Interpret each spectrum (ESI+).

{"spectrumId": 1, "precursor": 199.1800, "precursorCharge": "1+", "mass_to_charge": [44.778, 63.594, 74.096, 77.215, 100.076, 160.411], "rel": [300, 250, 1000, 283, 299, 319], "annotation": ["", "", "C4H12N+", "", "C5H10NO+", ""]}
Annotation: C11H23N2O+; most likely C11H22N2O as [M+H]+. No structure assigned. Likely class: Organic carbonic acids and derivatives. Estimated probability 0.89. Retention time: 13.5 min. Energy setting: 50.
Ranked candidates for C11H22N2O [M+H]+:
- 3-cyclohexyl-1,1-diethylurea, CCN(CC)C(=O)NC1CCCCC1, p=22%
- something else, p=78%

{"spectrumId": 2, "precursor": 205.1178, "mass_to_charge": [84.081, 94.961, 97.957, 130.086, 163.943], "rel": [1000, 85, 92, 270, 94], "annotation": ["C5H10N+", "", "", "C6H12NO2+", ""]}
Annotation: C8H17N2O4+; most likely C8H16N2O4 as [M+H]+. No structure assigned. Likely class: Carboxylic acids and derivatives. Estimated probability 0.84. Retention time: 13.5 min. Energy setting: 50.
Ranked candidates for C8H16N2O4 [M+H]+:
- CML - carboxymethyl lysine, NC(CCCCNCC(=O)O)C(=O)O, p=48%
- something else, p=52%

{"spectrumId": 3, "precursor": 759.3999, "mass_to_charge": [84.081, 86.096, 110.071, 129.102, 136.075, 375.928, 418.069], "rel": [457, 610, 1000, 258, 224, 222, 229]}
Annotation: Small ions: 129.102 C6H13N2O+, 110.071 C5H8N3+, 86.096 C5H12N+, 84.081 C5H10N+. Retention time: 13.5 min. Energy setting: 50.

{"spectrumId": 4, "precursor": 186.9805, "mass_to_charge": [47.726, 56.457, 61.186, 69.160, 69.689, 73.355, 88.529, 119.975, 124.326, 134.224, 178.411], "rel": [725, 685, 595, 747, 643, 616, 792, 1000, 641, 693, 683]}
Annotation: Reads as inorganic or metal-containing ion. This scan alone may not settle the call. Estimated probability 0.78. The spectrum may be mixed. Retention time: 13.5 min. Energy setting: 50.

{"spectrumId": 5, "precursor": 268.1034, "precursorCharge": "1+", "mass_to_charge": [63.955, 136.061, 141.927, 218.120, 238.857, 243.052], "rel": [131, 1000, 109, 113, 121, 110], "annotation": ["", "C5H6N5+", "", "", "", ""]}
Annotation: Tentative composition C10H14N5O4+. Estimated probability 0.85. Retention time: 13.5 min. Energy setting: 50.
Ranked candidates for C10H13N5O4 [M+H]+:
- 2-(hydroxymethyl)-5-(2-imino-1H-purin-9-yl)oxolane-3,4-diol, N=c1nc2c(c[nH]1)ncn2C1OC(CO)C(O)C1O, p=14%
- Adenosine, Nc1ncnc2c1ncn2C1OC(CO)C(O)C1O, p=5%
- 2-(6-aminopurin-9-yl)oxane-3,4,5-triol, Nc1ncnc2c1ncn2C1OCC(O)C(O)C1O, p=3%
- something else, p=78%

{"spectrumId": 6, "precursor": 100.1118, "mass_to_charge": [44.653, 52.804, 55.054, 100.112], "rel": [62, 81, 214, 1000], "annotation": ["", "", "C4H7+", "C6H14N+ (precursor)"]}
Annotation: Composition C6H14N+; not identified further. This scan alone may not settle the call. Estimated probability 0.98. Retention time: 13.5 min. Energy setting: 50.

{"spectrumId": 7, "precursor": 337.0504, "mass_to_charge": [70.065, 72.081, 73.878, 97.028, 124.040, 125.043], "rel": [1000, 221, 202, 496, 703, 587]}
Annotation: Likely nicotinate mononucleotide, O=C([O-])c1ccc[n+](C2OC(COP(=O)(O)O)C(O)C2O)c1 (C11H14NO9P, [M+H]+). The selected precursor is its M+1 isotope peak. Estimated probability 0.84. The spectrum may be mixed. Retention time: 13.5 min. Energy setting: 50.

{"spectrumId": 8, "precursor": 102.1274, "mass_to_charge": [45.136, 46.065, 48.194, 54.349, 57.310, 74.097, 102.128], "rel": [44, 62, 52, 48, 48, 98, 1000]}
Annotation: Composition C6H16N+; not identified further. This scan alone may not settle the call. Retention time: 13.5 min. Energy setting: 50.

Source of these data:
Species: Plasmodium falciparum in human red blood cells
Mass spectrometer: Thermo Orbitrap Exploris 240
Sample: material: red blood cells; treatment: vehicle (DMSO); time: 12 h; strain: PfD7-GFP; health: infected; chromatography: HILIC; Atlantis Premier BEH Z-HILIC (100 x 2.1mm, 1.7um)
Study: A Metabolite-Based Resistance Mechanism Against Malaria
